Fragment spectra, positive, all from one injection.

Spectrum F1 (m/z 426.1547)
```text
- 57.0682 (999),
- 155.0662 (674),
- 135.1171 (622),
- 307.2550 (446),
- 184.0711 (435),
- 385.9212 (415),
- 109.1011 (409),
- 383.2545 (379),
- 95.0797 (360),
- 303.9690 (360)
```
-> By mass alone: 135.1171 C10H15+, 109.1011 C8H13+. No formula scored well. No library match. RT = 1532 s

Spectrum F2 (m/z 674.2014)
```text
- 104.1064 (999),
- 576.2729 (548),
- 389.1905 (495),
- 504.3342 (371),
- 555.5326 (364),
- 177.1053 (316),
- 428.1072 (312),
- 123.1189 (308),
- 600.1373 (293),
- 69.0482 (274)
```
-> By mass alone: 104.1064 C5H14NO+. Often a marker: 104.1064 (choline); isomers are possible. No formula scored well. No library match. RT = 1798 s

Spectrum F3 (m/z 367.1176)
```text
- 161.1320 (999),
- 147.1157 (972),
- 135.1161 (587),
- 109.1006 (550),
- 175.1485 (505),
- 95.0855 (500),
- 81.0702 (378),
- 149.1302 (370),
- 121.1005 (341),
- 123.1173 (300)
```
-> Tentative formulas, best first: C21H19O6+ (79% of fragment height). If C21H19O6+: fragments: 121.1005 C9H13+, 95.0855 C7H11+, 81.0702 C6H9+. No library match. RT = 1491 s

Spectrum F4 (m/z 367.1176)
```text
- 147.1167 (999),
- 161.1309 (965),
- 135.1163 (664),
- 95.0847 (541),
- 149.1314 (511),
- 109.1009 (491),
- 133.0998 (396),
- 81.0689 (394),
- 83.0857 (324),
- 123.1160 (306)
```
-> By mass alone: 149.1314 C11H17+, 147.1167 C11H15+, 135.1163 C10H15+, 123.1160 C9H15+, 109.1009 C8H13+, 95.0847 C7H11+, 83.0857 C6H11+, 81.0689 C6H9+. No formula scored well. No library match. RT = 1765 s

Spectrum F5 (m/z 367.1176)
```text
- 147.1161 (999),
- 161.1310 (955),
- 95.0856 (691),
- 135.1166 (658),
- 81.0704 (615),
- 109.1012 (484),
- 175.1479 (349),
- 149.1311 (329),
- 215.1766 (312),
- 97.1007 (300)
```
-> By mass alone: 147.1161 C11H15+, 135.1166 C10H15+, 109.1012 C8H13+, 97.1007 C7H13+, 95.0856 C7H11+, 81.0704 C6H9+. No formula scored well. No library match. RT = 1269 s

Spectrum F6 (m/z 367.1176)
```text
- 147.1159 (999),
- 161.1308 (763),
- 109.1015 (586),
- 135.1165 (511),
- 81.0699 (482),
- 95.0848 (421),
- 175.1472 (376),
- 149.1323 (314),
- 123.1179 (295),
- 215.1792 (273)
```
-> By mass alone: 149.1323 C11H17+, 147.1159 C11H15+, 135.1165 C10H15+, 109.1015 C8H13+, 95.0848 C7H11+, 81.0699 C6H9+. No formula scored well. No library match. RT = 1579 s

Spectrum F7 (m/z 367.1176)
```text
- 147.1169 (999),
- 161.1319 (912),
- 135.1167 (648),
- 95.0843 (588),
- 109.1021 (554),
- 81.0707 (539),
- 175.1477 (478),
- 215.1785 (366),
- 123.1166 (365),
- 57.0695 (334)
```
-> Tentative formulas, best first: C21H19O6+ (65% of fragment height). If C21H19O6+: fragments: 95.0843 C7H11+, 81.0707 C6H9+, 57.0695 C4H9+. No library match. RT = 1336 s

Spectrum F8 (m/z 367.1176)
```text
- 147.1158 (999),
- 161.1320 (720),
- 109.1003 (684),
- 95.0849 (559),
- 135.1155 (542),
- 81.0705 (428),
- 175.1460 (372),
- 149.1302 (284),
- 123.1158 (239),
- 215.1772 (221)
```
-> Tentative formulas, best first: C21H19O6+ (70% of fragment height). If C21H19O6+: peaks explained: 95.0849 C7H11+, 81.0705 C6H9+. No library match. RT = 1403 s

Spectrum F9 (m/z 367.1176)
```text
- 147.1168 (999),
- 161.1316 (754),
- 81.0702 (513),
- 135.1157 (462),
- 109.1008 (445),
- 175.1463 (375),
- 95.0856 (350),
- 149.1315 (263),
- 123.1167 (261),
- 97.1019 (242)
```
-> Tentative formulas, best first: C21H19O6+ (66% of fragment height). If C21H19O6+: fragments: 95.0856 C7H11+, 81.0702 C6H9+. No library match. RT = 1469 s

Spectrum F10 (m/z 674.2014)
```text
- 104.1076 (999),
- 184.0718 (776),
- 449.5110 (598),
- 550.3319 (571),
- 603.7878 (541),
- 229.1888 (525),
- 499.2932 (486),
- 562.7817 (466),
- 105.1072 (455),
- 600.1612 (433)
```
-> By mass alone: 104.1076 C5H14NO+. Often a marker: 104.1076 (choline); isomers are possible. No formula scored well. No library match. RT = 1752 s

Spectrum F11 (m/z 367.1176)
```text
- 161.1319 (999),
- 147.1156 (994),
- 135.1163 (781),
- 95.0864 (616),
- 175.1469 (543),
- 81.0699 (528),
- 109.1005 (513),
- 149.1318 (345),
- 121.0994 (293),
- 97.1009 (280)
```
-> By mass alone: 161.1319 C12H17+, 149.1318 C11H17+, 147.1156 C11H15+, 135.1163 C10H15+, 109.1005 C8H13+, 97.1009 C7H13+, 81.0699 C6H9+. Tentative formulas, best first: C21H19O6+ (66% of fragment height). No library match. RT = 1206 s

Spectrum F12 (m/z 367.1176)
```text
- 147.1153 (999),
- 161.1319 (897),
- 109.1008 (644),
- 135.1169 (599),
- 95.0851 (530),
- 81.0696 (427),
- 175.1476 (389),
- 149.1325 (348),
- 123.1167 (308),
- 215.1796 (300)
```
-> By mass alone: 161.1319 C12H17+, 149.1325 C11H17+, 135.1169 C10H15+, 123.1167 C9H15+, 109.1008 C8H13+, 95.0851 C7H11+, 81.0696 C6H9+. No formula scored well. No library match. RT = 1670 s

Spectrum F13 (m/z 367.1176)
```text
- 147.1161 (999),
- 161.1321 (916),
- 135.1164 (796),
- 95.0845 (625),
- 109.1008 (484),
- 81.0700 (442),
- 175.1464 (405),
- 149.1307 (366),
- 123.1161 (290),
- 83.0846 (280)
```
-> Tentative formulas, best first: C21H19O6+ (74% of fragment height); C14H24O9P+ (78% of fragment height); C22H23OS2+ (78% of fragment height). If C21H19O6+: fragments: 95.0845 C7H11+, 83.0846 C6H11+, 81.0700 C6H9+. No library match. RT = 1642 s

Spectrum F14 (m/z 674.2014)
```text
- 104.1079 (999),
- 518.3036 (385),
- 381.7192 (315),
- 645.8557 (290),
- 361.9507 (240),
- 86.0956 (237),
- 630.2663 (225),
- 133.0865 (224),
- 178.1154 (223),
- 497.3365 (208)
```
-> By mass alone: 133.0865 C6H13O3+, 86.0956 C5H12N+. Often a marker: 133.0865 (polyethylene glycol unit), 86.0956 (leucine or isoleucine immonium); isomers are possible. No formula scored well. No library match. RT = 1277 s

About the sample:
Organism: Homo sapiens
MS platform: 6520 Quadrupole Time-of-Flight LC/MS
Study design: In vitro metabolism of curcumin by human liver microsomes, analysed by LC-MS to detect curcumin metabolites.
Preparation in this study: Curcumin incubated with human liver microsomes in vitro; analysed by LC-QTOF MS on an Agilent 6520.
Setting: in vitro incubation
Treatment: curcumin
Material: human liver microsomes
Data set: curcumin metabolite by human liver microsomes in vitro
